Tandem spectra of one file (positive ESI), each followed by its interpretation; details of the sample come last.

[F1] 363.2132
275.1971 52 C16H28NaO2+
301.2127 20 C18H30NaO2+
305.2076 4 C17H30NaO3+
317.2080 4 C18H30NaO3+
345.2024 30 C19H30NaO4+
363.2128 100 C19H32NaO5+ precursor
Likely formula C19H32O5 ([M+Na]+, ion C19H32NaO5+). Observed at 486 s.

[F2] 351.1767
123.0407 26 C5H8NaO2+
123.0797 12 C8H11O+
179.0674 17 C8H12NaO3+
193.0820 12 C9H14NaO3+
221.1142 12 C11H18NaO3+
249.1454 30 C13H22NaO3+
291.1554 17 C15H24NaO4+
293.1706 17 C15H26NaO4+
333.2056 13
351.1765 100 C17H28NaO6+ precursor
Ion formula probably C17H28NaO6+. Observed at 491 s.
Candidates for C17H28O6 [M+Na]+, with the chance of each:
- CCCCCCCCCCC(C(=O)O)C1(C(=O)O)CCC(=O)O1 (0.22)
- none of these (0.78)

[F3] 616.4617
59.0493 69 C3H7O+
99.0796 6 C6H11O+
115.0751 13 C6H11O2+
117.0904 100 C6H13O2+
175.1324 27 C9H19O3+
233.1723 5
[M+NH4]+ of C30H62O11, probably PPG (10), CC(O)COC(C)COC(C)COC(C)COC(C)COC(C)COC(C)COC(C)COC(C)COC(C)CO. Observed at 500 s.
Candidates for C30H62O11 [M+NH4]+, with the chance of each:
- PPG (10), CC(O)COC(C)COC(C)COC(C)COC(C)COC(C)COC(C)COC(C)COC(C)COC(C)CO (0.80)
- CC(O)COC(C)COC(C)COC(C)COC(C)COCC(C)OCC(C)OCC(C)OCC(C)OCC(C)O (0.06)
- none of these (0.14)

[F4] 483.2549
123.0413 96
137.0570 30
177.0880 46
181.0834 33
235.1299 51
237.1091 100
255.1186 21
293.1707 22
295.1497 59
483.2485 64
No formula scored well. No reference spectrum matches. Observed at 505 s.

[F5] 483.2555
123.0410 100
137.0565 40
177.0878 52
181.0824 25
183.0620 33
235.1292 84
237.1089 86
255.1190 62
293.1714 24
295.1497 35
Candidate ion formulas, none certain: C23H40NaO9+ (score 0.31, explains 96%). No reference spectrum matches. Observed at 511 s.

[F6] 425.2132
123.0411 47 C5H8NaO2+
137.0566 100 C6H10NaO2+
177.0873 18 C9H14NaO2+
181.0820 16 C8H14NaO3+
195.0966 12
219.1333 16
235.1280 18
237.1074 19
295.1497 27 C14H24NaO5+
425.2078 13
Likely formula C20H34O8 ([M+Na]+, ion C20H34NaO8+). Observed at 515 s.

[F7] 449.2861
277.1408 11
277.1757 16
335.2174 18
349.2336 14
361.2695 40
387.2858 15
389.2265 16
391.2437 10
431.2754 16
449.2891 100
Neutral losses: H2O to 431.2754. Candidate ion formulas, none certain: C24H42NaO6+ (score 0.28, explains 87%). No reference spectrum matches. Observed at 538 s.

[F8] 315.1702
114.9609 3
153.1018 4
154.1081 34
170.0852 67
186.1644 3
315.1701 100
Low-mass fragments fit 154.1081 C6H12N5+, 153.1018 C8H13N2O+. No formula scored well. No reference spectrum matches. Observed at 558 s.

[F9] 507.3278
235.1295 16 C12H20NaO3+
263.1605 15 C14H24NaO3+
319.1875 31 C17H28NaO4+
333.2048 19
335.1805 18
335.2165 16
433.2892 14
447.2658 15
447.3146 28
507.3277 100 C27H48NaO7+ precursor
Ion formula probably C27H48NaO7+. This ion alone may not settle the call. Observed at 565 s.

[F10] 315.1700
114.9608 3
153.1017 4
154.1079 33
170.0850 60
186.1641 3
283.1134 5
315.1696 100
Low-mass fragments fit 154.1079 C6H12N5+, 153.1017 C8H13N2O+. No formula scored well. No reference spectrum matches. Observed at 570 s.

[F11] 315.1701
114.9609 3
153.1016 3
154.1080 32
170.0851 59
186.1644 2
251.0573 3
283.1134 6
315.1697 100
Low-mass fragments fit 154.1080 C6H12N5+, 153.1016 C8H13N2O+. No formula scored well. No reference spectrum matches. Observed at 572 s.

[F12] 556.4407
89.0592 78 C4H9O2+
107.0696 7 C4H11O3+
133.0854 100 C6H13O3+
177.1115 27 C8H17O4+
327.1997 5 C14H31O8+
371.2264 10 C16H35O9+
Likely Octaethylene glycol monododecyl ether, CCCCCCCCCCCCOCCOCCOCCOCCOCCOCCOCCOCCO or a close isomer (C28H58O9, [M+NH4]+). Likely class: Organooxygen compounds. Observed at 603 s.
Candidates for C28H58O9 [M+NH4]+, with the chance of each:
- Octaethylene glycol monododecyl ether, CCCCCCCCCCCCOCCOCCOCCOCCOCCOCCOCCOCCO (0.70)
- none of these (0.30)

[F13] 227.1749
100.1115 64 C6H14N+
209.1640 40 C12H21N2O+
227.1746 100 C12H23N2O2+ precursor
[M+H]+ of C12H22N2O2; best candidate, uncertain: 1,8-diazacyclotetradecane-2,7-dione, O=C1CCCCC(=O)NCCCCCCN1. Observed at 632 s.
Candidates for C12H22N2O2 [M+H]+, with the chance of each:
- 1,8-diazacyclotetradecane-2,7-dione, O=C1CCCCC(=O)NCCCCCCN1 (0.65)
- none of these (0.35)

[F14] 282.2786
83.0851 12 C6H11+
97.1006 18 C7H13+
111.1163 11 C8H15+
114.0909 12 C6H12NO+
128.1065 11 C7H14NO+
135.1163 12 C10H15+
149.1319 13 C11H17+
247.2412 40 C18H31+
265.2517 32 C18H33O+
282.2781 100 C18H36NO+ precursor
A weak lead: FA 18:1 amide, C18H35NO, [M+H]+. Observed at 638 s.

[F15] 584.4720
71.0851 11 C5H11+
85.1008 11 C6H13+
87.0435 5 C4H7O2+
89.0592 92 C4H9O2+
97.1007 5 C7H13+
107.0699 9 C4H11O3+
117.0907 4 C6H13O2+
130.0855 5
133.0854 100 C6H13O3+
177.1115 26 C8H17O4+
[M+NH4]+ of C30H62O9; a weak lead is CCCCCCCCCCCCCCOCCOCCOCCOCCOCCOCCOCCOCCO or something close to it. Likely class: Organooxygen compounds. Observed at 640 s.
Candidates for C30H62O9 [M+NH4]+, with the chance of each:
- CCCCCCCCCCCCCCOCCOCCOCCOCCOCCOCCOCCOCCO (0.64)
- none of these (0.36)

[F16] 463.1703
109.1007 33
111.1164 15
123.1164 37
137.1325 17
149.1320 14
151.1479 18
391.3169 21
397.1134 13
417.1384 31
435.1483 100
Low-mass fragments fit 151.1479 C11H19+, 149.1320 C11H17+, 123.1164 C9H15+, 111.1164 C8H15+, 109.1007 C8H13+. No formula scored well. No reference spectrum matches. Observed at 646 s.

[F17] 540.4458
89.0593 67
107.0697 5 C4H11O3+
133.0855 100
177.1117 23
283.1752 6
327.2006 15 C14H31O8+
[M+NH4]+ of C28H58O8; a weak lead is CCCCCCCCCCCCCCOCCOCCOCCOCCOCCOCCOCCO or something close to it. Observed at 647 s.
Candidates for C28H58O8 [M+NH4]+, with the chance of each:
- CCCCCCCCCCCCCCOCCOCCOCCOCCOCCOCCOCCO (0.59)
- none of these (0.41)

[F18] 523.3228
159.0648 5 C7H11O4+
181.0466 5 C7H10NaO4+
365.2652 26 C20H38NaO4+
381.2990 17 C23H41O4+
403.2805 18 C23H40NaO4+
463.3017 100 C25H44NaO6+
523.3192 57 C27H48NaO8+ precursor
Likely formula C27H48O8 ([M+Na]+, ion C27H48NaO8+). Observed at 651 s.
Candidates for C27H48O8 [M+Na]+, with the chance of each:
- 2,3-diacetyloxypropyl 12-acetyloxyoctadecanoate, CCCCCCC(CCCCCCCCCCC(=O)OCC(COC(C)=O)OC(C)=O)OC(C)=O (0.30)
- 1,3-diacetyloxypropan-2-yl 12-acetyloxyoctadecanoate, CCCCCCC(CCCCCCCCCCC(=O)OC(COC(C)=O)COC(C)=O)OC(C)=O (0.13)
- CCCCCCCC(CCCCCCCCCC(=O)OCC(COC(C)=O)OC(C)=O)OC(C)=O (0.10)
- 2,3-diacetyloxypropyl 10-acetyloxyoctadecanoate, CCCCCCCCC(CCCCCCCCC(=O)OCC(COC(C)=O)OC(C)=O)OC(C)=O (0.05)
- 2,3-diacetyloxypropyl 3-acetyloxyoctadecanoate, CCCCCCCCCCCCCCCC(CC(=O)OCC(COC(C)=O)OC(C)=O)OC(C)=O (0.04)
- none of these (0.38)

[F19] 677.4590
181.0829 6 C8H14NaO3+
195.0992 16 C9H16NaO3+
211.0938 15 C9H16NaO4+
227.1276 10 C12H19O4+
249.1093 5 C12H18NaO4+
421.2185 38 C21H34NaO7+
467.3700 8
489.3534 39 C28H50NaO5+
505.3491 36
677.4543 100 C37H66NaO9+ precursor
Ion formula probably C37H66NaO9+. Observed at 681 s.

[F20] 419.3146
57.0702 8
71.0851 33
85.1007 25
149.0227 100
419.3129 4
Candidate ion formulas, none certain: C26H43O4+ (score 0.80, explains 66%). If right, neutral C26H42O4, [M+H]+. Assuming C26H43O4+: main product ions: 149.0227 C8H5O3+, 85.1007 C6H13+, 71.0851 C5H11+, 57.0702 C4H9+. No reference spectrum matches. Observed at 696 s.

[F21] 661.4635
173.1166 6 C9H17O3+
195.0986 30 C9H16NaO3+
383.2421 8 C21H35O6+
405.2234 54 C21H34NaO6+
406.2262 9
467.3717 22 C28H51O5+
468.3735 5
489.3533 99 C28H50NaO5+
490.3563 21
661.4616 100 C37H66NaO8+ precursor
Ion formula probably C37H66NaO8+. Observed at 701 s.

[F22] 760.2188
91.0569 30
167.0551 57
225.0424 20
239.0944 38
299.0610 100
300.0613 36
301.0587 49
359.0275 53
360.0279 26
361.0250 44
Reads as siloxane background ion. Observed at 711 s.

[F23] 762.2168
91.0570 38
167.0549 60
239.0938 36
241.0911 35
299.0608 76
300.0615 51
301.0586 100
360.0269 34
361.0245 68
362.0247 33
No formula scored well. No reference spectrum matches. Observed at 713 s.

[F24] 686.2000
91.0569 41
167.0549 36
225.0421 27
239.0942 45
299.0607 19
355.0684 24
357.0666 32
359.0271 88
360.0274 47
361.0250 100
No formula scored well. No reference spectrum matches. Observed at 724 s.

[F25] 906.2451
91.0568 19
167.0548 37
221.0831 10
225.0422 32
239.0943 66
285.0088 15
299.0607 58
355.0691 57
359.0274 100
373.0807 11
Reads as siloxane background ion. Observed at 755 s.

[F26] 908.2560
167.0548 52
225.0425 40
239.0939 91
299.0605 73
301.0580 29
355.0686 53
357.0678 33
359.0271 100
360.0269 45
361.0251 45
Reads as siloxane background ion. Observed at 757 s.

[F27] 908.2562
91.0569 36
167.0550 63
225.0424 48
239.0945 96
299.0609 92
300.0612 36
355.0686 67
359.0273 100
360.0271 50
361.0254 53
Reads as siloxane background ion. Observed at 758 s.

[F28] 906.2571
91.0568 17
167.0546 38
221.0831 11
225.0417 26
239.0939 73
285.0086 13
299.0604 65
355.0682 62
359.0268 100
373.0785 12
Reads as siloxane background ion. Observed at 765 s.

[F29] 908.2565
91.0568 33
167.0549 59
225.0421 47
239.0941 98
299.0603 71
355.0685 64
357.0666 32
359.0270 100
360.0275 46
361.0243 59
Reads as siloxane background ion. Observed at 771 s.

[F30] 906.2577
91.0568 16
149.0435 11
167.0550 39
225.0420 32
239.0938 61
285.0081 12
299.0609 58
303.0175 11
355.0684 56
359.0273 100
Reads as siloxane background ion. Observed at 778 s.

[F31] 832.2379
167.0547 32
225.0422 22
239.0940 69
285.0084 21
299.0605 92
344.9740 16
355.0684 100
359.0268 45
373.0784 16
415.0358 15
Reads as siloxane background ion. Observed at 816 s.

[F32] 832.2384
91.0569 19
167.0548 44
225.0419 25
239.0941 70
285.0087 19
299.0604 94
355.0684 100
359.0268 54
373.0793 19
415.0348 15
Reads as siloxane background ion. Observed at 817 s.

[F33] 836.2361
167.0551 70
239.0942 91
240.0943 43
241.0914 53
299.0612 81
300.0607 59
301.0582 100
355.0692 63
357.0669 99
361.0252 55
No formula scored well. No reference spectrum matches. Observed at 824 s.

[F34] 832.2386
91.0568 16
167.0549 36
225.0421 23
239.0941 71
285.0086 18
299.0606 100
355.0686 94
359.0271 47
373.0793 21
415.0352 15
Reads as siloxane background ion. Observed at 829 s.

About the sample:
Acquired on: LTQ Orbitrap Elite
Run type: standard
Material: sea spray aerosol on filter
Project: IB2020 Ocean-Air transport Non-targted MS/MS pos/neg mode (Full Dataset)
